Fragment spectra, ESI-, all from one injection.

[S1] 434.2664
375.2480 23
374.2454 999 C21H32N3O3- loss of C2H4O2
316.1672 17
290.1880 31
289.1795 20
232.1093 72 C12H14N3O2-
59.0139 108 C2H3O2-
Interpretation: C23H36N3O5-; most likely C21H33N3O3 as [M+CH3COO]-. No structure assigned. Likely class: Benzene and substituted derivatives. Collision energy 27.5.
Possible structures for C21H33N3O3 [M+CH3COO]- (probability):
- CC(C)(C)C(=O)Nc1cc(NC(=O)C(C)(C)C)cc(NC(=O)C(C)(C)C)c1 (49%)
- N-[3,5-bis(3-methylbutanoylamino)phenyl]-3-methylbutanamide, CC(C)CC(=O)Nc1cc(NC(=O)CC(C)C)cc(NC(=O)CC(C)C)c1 (4%)
- other (47%)

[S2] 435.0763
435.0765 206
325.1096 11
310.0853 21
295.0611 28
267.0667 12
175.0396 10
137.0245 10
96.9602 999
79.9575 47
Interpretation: Formula candidates: C20H19O9S- 0.12. Collision energy 27.5.

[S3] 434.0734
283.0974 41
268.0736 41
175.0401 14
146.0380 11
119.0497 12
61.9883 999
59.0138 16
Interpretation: Formula candidates: C19H16NO11- 0.73; C20H20NO6S2- 0.27. Collision energy 27.5.

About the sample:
Source given for the study: Crataegus pinnatifida
Mass spectrometer: Q Exactive
Project: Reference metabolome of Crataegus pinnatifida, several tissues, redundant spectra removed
